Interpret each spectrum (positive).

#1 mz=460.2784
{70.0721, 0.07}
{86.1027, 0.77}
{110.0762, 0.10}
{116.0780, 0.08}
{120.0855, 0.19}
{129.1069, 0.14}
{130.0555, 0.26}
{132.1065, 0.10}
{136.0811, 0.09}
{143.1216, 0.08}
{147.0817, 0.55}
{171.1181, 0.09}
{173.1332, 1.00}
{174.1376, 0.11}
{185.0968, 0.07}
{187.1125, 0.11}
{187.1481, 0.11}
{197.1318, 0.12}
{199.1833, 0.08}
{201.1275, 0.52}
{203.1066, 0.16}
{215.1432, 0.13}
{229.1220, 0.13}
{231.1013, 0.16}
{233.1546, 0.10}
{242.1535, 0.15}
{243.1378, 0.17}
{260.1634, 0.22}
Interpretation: Tentative composition C20H38N5O7+. Retention time: 192 s.
Fragment ions: 147.0817: C10H11O+; 171.1181: C13H15+; 173.1332: C13H17+; 185.0968: C13H13O+; 187.1125: C13H15O+; 187.1481: C14H19+; 197.1318: C15H17+; 199.1833: C11H23N2O+; 233.1546: C15H21O2+

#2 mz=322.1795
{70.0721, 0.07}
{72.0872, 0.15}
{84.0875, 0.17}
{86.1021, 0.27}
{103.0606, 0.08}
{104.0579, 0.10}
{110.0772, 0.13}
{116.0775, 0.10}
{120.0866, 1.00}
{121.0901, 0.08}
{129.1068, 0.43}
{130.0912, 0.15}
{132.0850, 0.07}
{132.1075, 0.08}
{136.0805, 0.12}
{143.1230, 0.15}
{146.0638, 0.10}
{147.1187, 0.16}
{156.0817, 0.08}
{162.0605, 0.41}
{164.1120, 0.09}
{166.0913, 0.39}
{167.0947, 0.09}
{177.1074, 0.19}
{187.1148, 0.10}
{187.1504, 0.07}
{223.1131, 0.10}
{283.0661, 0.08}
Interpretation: The ion is C16H24N3O4+. A better scan would help confirm this. Some main peaks are unassigned, so the spectrum may be mixed. Retention time: 193 s.

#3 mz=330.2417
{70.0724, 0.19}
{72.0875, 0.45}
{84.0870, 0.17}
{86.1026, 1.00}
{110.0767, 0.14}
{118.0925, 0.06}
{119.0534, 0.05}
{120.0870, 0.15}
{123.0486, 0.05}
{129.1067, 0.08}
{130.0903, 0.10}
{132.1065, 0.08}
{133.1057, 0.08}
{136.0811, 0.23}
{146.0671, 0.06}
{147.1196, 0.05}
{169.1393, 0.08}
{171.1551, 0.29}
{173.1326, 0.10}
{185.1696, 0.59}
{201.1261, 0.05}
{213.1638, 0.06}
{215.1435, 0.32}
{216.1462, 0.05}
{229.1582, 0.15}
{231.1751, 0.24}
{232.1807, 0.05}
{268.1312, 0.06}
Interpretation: Tentative composition C16H32N3O4+. A better scan would help confirm this. Some main peaks are unassigned, so the spectrum may be mixed. Retention time: 194 s.

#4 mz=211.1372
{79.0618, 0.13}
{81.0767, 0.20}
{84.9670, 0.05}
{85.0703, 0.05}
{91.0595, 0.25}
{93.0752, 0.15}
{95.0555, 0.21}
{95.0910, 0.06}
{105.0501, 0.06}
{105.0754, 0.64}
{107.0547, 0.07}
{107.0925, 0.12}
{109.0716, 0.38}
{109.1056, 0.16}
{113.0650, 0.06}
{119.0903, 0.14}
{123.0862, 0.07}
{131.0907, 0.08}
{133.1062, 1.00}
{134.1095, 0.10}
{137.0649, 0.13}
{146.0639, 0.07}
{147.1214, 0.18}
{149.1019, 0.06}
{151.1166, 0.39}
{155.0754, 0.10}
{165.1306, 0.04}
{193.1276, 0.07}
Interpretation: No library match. No formula scored well. Mass differences fit C4H8 to 155.0754, C2H4O2 to 151.1166, CH2O2 + H2O to 147.1214. Retention time: 195 s.

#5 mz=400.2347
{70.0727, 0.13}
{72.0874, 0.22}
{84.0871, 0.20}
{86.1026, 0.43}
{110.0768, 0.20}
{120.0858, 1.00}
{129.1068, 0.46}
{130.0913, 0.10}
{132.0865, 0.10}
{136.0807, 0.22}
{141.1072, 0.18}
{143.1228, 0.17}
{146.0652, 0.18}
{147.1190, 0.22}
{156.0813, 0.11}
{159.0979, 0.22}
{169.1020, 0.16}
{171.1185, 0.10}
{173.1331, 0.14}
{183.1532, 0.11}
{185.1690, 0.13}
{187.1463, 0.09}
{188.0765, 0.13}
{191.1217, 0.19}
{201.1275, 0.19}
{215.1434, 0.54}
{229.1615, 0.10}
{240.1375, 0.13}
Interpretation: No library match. No formula scored well. Low-mass fragments fit 171.1185 C13H15+. Retention time: 195 s.

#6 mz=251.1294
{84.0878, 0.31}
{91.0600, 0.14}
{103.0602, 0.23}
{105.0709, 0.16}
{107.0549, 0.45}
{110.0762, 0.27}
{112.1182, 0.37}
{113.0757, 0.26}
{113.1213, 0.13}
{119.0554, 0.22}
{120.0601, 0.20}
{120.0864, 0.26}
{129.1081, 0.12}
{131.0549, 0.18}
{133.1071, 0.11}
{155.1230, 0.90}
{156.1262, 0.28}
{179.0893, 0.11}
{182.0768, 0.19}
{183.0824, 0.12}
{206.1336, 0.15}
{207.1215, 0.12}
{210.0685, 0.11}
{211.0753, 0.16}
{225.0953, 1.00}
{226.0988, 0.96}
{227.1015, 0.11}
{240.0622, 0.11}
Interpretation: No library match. No formula scored well. Mass differences fit C6H10O4 to 105.0709. Low-mass fragments fit 105.0709 C8H9+. Retention time: 196 s.

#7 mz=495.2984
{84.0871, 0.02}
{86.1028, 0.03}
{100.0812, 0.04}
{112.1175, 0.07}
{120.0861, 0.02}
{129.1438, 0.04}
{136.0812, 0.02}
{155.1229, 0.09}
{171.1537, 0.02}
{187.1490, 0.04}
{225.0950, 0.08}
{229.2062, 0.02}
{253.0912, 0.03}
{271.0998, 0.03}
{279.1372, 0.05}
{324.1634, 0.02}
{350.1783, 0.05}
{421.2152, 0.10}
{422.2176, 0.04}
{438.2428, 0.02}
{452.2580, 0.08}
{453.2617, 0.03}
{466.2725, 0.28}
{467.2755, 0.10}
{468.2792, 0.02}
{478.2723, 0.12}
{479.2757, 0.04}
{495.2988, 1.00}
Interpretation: Ion C28H39N4O4+, likely [M+H]+ of C28H38N4O4; structure open. Retention time: 198 s.
Chance of each structure for C28H38N4O4 [M+H]+: O=C1CC2NCCCNCCCCN(CCCN1)C(=O)CCc1ccc(O)c(c1)Oc1ccc2cc1 (in silico), p=0.17; other, p=0.83
Fragment ions: 187.1490: C14H19+; 324.1634: C20H22NO3+; 350.1783: C22H24NO3+; 421.2152: C25H29N2O4+; 438.2428: C25H32N3O4+; 452.2580: C26H34N3O4+; 466.2725: C27H36N3O4+; 478.2723: C28H36N3O4+; 495.2988: C28H39N4O4+ precursor

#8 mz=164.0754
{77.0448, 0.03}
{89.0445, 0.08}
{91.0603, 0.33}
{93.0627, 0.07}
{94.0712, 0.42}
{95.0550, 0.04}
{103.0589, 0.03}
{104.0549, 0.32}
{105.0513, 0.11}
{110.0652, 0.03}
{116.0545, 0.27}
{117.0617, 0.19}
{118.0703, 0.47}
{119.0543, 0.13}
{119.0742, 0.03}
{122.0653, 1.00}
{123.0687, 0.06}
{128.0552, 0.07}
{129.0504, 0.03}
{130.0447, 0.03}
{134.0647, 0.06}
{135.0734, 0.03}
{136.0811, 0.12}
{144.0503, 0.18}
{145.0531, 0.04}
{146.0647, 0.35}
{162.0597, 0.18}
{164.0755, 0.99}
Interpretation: Tentative composition C6H14NO2S+. A better scan would help confirm this. Retention time: 199 s.
Fragment ions: 104.0549: C4H10NS+; 116.0545: C5H10NS+; 118.0703: C5H12NS+; 119.0543: C5H11OS+; 122.0653: C4H12NOS+; 134.0647: C5H12NOS+; 136.0811: C5H14NOS+; 146.0647: C6H12NOS+; 164.0755: C6H14NO2S+ precursor

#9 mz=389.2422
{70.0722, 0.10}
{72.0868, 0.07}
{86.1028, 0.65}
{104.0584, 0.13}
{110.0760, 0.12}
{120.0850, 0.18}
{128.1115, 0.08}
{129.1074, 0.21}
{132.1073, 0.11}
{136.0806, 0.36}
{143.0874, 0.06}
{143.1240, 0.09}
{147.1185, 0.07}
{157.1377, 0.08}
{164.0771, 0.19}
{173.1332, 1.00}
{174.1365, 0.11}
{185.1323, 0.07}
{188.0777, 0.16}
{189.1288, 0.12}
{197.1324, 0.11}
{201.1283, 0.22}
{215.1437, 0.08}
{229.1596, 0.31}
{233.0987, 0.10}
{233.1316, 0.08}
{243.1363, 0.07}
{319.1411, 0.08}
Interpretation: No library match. No formula scored well. Low-mass fragments fit 147.1185 C11H15+, 143.0874 C11H11+. Retention time: 199 s.

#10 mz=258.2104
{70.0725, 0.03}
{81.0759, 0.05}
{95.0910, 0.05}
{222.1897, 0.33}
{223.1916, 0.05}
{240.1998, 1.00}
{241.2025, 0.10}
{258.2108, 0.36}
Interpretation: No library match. No formula scored well. Mass differences fit H2O to 240.1998, 2 H2O to 222.1897. Retention time: 201 s.

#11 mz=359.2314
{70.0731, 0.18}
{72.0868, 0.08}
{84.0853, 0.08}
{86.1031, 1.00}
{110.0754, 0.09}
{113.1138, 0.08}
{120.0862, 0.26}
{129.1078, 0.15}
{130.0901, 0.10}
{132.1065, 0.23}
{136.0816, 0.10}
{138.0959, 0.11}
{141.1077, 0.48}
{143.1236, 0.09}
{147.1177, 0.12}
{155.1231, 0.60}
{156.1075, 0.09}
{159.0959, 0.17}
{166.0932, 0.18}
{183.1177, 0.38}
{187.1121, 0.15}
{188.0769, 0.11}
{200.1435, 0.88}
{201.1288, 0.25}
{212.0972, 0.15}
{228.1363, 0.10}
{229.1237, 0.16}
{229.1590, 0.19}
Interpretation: Tentative composition C16H31N4O5+. A better scan would help confirm this. Some main peaks are unassigned, so the spectrum may be mixed. Retention time: 201 s.

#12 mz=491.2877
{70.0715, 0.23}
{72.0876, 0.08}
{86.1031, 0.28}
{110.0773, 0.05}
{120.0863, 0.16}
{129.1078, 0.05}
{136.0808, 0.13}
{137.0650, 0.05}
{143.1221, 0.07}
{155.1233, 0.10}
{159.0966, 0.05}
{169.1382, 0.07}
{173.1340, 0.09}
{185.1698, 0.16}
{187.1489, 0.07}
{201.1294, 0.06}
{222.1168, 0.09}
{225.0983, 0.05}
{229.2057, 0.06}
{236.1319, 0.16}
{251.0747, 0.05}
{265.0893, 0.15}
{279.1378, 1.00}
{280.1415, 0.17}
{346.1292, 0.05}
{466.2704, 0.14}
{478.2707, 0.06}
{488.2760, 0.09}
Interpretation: The ion is C25H39N4O6+. A better scan would help confirm this. Retention time: 201 s.

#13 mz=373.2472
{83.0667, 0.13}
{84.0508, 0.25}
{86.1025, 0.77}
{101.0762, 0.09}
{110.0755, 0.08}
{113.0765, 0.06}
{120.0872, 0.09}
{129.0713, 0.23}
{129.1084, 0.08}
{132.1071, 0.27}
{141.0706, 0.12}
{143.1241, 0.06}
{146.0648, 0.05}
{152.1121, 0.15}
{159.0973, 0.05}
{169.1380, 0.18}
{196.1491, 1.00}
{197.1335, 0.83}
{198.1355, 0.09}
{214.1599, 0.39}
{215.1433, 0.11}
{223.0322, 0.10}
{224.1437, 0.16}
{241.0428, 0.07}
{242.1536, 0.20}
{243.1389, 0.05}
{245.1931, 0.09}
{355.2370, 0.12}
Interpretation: The ion is C17H33N4O5+. A better scan would help confirm this. Some main peaks are unassigned, so the spectrum may be mixed. Retention time: 203 s.

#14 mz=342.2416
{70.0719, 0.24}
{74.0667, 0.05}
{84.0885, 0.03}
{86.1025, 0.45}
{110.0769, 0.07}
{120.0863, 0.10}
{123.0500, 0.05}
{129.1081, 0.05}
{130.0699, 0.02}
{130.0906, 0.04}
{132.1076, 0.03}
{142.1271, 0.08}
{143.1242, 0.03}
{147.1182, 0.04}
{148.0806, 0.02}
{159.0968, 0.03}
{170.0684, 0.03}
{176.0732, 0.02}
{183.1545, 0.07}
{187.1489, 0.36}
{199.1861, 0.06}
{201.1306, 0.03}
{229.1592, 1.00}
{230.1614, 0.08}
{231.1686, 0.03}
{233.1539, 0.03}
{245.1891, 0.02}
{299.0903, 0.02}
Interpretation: Ion C17H32N3O4+, likely [M+H]+ of C17H31N3O4; structure open. A better scan would help confirm this. Retention time: 205 s.
Chance of each structure for C17H31N3O4 [M+H]+: diprotin A, CCC(C)C(N)C(=O)N1CCCC1C(=O)NC(C(=O)O)C(C)CC, p=0.06; Leu-Pro-Ile, CCC(C)C(NC(=O)C1CCCN1C(=O)C(N)CC(C)C)C(=O)O, p=0.04; other, p=0.90
Fragment ions: 187.1489: C14H19+; 229.1592: C16H21O+

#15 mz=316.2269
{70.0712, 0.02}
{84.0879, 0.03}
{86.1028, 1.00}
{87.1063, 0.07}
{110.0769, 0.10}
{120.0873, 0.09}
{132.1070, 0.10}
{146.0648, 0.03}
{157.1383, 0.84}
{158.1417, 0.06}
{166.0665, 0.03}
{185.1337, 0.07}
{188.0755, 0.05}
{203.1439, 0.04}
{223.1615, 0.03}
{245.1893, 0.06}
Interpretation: Ion C15H30N3O4+, likely [M+H]+ of C15H29N3O4; structure open. Some main peaks are unassigned, so the spectrum may be mixed. Retention time: 206 s.

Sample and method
Organism: Mus musculus
Instrument: impact
Infection phase: post
Latitude and longitude as deposited: 32.84 N, 117.26 W
Treatment: Trypanosoma cruzi infection (CL+Luc)
Method: LC-MS C18 positive ESI, maXis Impact
Time: day 28 post-infection
Material: feces
Extract: 50% methanol
Health: Chagas disease (infected)
Keywords: Chagas, fecal, Trypanosoma cruzi
Accession: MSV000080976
